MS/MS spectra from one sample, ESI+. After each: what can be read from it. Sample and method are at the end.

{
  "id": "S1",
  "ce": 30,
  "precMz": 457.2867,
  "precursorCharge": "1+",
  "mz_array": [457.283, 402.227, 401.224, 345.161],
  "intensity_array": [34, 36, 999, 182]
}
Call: Neutral losses: C4H8 to 401.224. Ion formula probably C28H42O3P+. A better scan would help confirm this. RT = 387 s.
Chance of each structure for C28H41O3P [M+H]+: 0.17 CC(C)(C)c1cc(C(C)(C)C)c2op(O)oc3c(C(C)(C)C)cc(C(C)(C)C)cc3c2c1 | 0.83 something else

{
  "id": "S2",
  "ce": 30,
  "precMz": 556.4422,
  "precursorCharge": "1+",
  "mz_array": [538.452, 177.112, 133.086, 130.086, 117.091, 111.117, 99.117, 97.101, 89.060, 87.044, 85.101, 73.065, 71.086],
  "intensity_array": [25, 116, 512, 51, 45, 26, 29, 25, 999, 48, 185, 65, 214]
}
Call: Fragment formulas: 133.086 C6H13O3+, 89.060 C4H9O2+, 85.101 C6H13+, 71.086 C5H11+. Likely Octaethylene glycol monododecyl ether, CCCCCCCCCCCCOCCOCCOCCOCCOCCOCCOCCOCCO or a close isomer (C28H58O9, [M+NH4]+). RT = 388 s.
Chance of each structure for C28H58O9 [M+NH4]+: 0.73 Octaethylene glycol monododecyl ether, CCCCCCCCCCCCOCCOCCOCCOCCOCCOCCOCCOCCO | 0.27 something else

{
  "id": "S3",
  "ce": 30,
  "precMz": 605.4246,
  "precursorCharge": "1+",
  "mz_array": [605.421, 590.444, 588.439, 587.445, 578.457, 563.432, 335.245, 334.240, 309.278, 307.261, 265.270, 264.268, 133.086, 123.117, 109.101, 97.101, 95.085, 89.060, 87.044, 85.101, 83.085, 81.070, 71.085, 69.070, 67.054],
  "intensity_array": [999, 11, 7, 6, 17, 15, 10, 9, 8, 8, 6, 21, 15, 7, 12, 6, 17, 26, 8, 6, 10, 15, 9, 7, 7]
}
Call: Likely Polidocanol, CCCCCCCCCCCCOCCOCCOCCOCCOCCOCCOCCOCCOCCO or a close isomer (C30H62O10, [M+Na]+). Class: Organooxygen compounds. This ion alone may not settle the call. RT = 389 s

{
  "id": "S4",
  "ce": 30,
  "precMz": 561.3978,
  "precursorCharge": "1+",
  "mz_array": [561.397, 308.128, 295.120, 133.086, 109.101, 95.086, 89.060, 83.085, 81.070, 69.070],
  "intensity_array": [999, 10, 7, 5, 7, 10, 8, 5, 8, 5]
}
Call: [M+Na]+ of C28H58O9; a weak lead is Octaethylene glycol monododecyl ether, CCCCCCCCCCCCOCCOCCOCCOCCOCCOCCOCCOCCO or something close to it. Class: Organooxygen compounds. This ion alone may not settle the call. RT = 389 s

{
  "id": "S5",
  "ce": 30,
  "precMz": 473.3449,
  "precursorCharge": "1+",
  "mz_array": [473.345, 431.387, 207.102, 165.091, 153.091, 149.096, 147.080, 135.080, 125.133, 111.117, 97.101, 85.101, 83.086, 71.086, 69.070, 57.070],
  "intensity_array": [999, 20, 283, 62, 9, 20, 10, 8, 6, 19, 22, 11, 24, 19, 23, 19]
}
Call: Ion formula C24H50NaO7+; adduct and structure open. This ion alone may not settle the call. RT = 391 s

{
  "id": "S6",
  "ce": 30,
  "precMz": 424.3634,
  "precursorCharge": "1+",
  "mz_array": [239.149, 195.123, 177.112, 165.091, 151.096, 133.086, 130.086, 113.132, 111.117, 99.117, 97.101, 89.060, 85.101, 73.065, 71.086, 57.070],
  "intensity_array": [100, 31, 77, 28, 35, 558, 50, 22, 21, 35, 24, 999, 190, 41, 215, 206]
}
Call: Peaks explained: 239.149 C10H23O6+, 85.101 C6H13+, 73.065 C4H9O+, 71.086 C5H11+, 57.070 C4H9+. [M+NH4]+ of C22H46O6; a weak lead is Laureth-5, CCCCCCCCCCCCOCCOCCOCCOCCOCCO or something close to it. Class: Organooxygen compounds. RT = 391 s.
Chance of each structure for C22H46O6 [M+NH4]+: 0.69 Laureth-5, CCCCCCCCCCCCOCCOCCOCCOCCOCCO | 0.07 CCCCCC(C)CCCCCOCCOCCOCCOCCOCCO | 0.06 CCCCCCCCC(C)CCOCCOCCOCCOCCOCCO | 0.03 CCCCCCC(C)CCCCOCCOCCOCCOCCOCCO | 0.15 something else

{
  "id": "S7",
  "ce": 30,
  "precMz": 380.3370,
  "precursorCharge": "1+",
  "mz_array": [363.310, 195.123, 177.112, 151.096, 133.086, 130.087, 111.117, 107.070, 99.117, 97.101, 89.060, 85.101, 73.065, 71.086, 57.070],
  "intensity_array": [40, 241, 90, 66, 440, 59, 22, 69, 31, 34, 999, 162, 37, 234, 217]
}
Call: Fragment formulas: 195.123 C8H19O5+, 71.086 C5H11+, 57.070 C4H9+. Likely 3,6,9,12-Tetraoxatetracosan-1-ol, CCCCCCCCCCCCOCCOCCOCCOCCO or a close isomer (C20H42O5, [M+NH4]+). Class: Organooxygen compounds. RT = 391 s.
Chance of each structure for C20H42O5 [M+NH4]+: 0.81 3,6,9,12-Tetraoxatetracosan-1-ol, CCCCCCCCCCCCOCCOCCOCCOCCO | 0.05 2-[2-[2-[2-(5-methylundecoxy)ethoxy]ethoxy]ethoxy]ethanol, CCCCCCC(C)CCCCOCCOCCOCCOCCO | 0.14 something else

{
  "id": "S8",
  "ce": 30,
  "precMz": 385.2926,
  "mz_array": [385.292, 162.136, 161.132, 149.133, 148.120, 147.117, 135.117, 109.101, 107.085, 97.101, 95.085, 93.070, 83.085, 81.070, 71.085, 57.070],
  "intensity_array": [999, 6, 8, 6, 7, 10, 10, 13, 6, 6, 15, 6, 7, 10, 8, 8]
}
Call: Likely 3,6,9,12-Tetraoxatetracosan-1-ol, CCCCCCCCCCCCOCCOCCOCCOCCO or a close isomer (C20H42O5, [M+Na]+). Class: Organooxygen compounds. This ion alone may not settle the call. RT = 392 s

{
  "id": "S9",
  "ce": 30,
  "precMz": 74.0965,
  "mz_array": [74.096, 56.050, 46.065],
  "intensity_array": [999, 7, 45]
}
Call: Neutral losses: C2H4 to 46.065. Ion formula C4H12N+; adduct and structure open. Class: Organonitrogen compounds. RT = 392 s

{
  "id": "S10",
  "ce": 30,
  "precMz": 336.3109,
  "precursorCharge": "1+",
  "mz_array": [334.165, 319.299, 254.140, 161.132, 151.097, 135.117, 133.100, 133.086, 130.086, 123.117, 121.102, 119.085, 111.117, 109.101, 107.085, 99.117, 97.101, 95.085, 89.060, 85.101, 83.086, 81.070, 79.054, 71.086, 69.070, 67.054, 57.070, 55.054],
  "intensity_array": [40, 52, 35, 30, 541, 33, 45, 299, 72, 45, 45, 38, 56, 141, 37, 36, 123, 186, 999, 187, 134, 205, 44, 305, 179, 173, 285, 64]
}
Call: Fragments: 151.097 C6H15O4+, 71.086 C5H11+, 57.070 C4H9+. Likely Triethylene Glycol Monododecyl Ether, CCCCCCCCCCCCOCCOCCOCCO or a close isomer (C18H38O4, [M+NH4]+). RT = 392 s.
Chance of each structure for C18H38O4 [M+NH4]+: 0.75 Triethylene Glycol Monododecyl Ether, CCCCCCCCCCCCOCCOCCOCCO | 0.03 2-[2-[2-(10-methylundecoxy)ethoxy]ethoxy]ethanol, CC(C)CCCCCCCCCOCCOCCOCCO | 0.22 something else

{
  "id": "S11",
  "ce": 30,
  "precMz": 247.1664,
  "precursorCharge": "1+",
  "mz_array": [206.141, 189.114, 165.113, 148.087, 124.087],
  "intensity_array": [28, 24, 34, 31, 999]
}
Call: Ion formula probably C12H19N6+. RT = 393 s

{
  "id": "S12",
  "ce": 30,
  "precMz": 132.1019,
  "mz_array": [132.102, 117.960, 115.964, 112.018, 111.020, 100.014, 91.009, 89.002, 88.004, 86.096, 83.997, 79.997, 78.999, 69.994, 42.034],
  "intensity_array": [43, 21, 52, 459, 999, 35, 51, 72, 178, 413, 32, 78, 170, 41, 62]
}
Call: Neutral losses: CH2O2 to 86.096. Fragments: 86.096 C5H12N+, 42.034 C2H4N+. Ion formula C6H14NO2+; adduct and structure open. Much of the strong signal is not assigned to this ion. The spectrum may be mixed. RT = 395 s

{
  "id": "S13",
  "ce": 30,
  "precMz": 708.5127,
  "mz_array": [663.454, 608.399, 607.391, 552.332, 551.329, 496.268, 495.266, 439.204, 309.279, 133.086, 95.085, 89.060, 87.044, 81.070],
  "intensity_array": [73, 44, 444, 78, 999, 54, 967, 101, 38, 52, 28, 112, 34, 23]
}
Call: By mass alone: 133.086 C6H13O3+, 89.060 C4H9O2+. No formula scored well. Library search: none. RT = 396 s

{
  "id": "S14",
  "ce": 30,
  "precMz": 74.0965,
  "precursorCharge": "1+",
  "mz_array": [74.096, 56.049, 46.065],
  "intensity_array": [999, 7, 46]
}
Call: Neutral losses: C2H4 to 46.065. Ion formula C4H12N+; adduct and structure open. Class: Organonitrogen compounds. RT = 396 s

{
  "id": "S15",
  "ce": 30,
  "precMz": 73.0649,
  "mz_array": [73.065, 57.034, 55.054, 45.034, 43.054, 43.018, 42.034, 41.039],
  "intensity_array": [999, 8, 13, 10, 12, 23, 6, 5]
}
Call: Neutral losses: H2O to 55.054, C2H4 to 45.034, CH2O to 43.054, CH4O to 41.039. Fragments: 55.054 C4H7+, 43.054 C3H7+, 43.018 C2H3O+. [M+H]+ of C4H8O; best candidate, uncertain: Butanone, CCC(C)=O. Class: Organooxygen compounds. RT = 400 s.
Chance of each structure for C4H8O [M+H]+: 0.56 Butanone, CCC(C)=O | 0.10 2-methylpropanal, CC(C)C=O | 0.05 Butanal, CCCC=O | 0.04 2,3-Epoxybutane, CC1OC1C | 0.25 something else

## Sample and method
Organism or sample type: Lacticaseibacillus casei
Acquired on: Thermo Orbitrap Exploris 120
Material: bacterial cells
Time: 2 hours
Medium: MRS
Genotype: wild type
Method: positive ion mode, reversed phase
Dose: 1.5 mM
Treatment: hydrogen peroxide oxidative stress
Project: Study on the metabolic pathways of evolutionary Lacticaseibacillus casei and wild-type Lacticaseibacillus casei under oxidative stress
Repository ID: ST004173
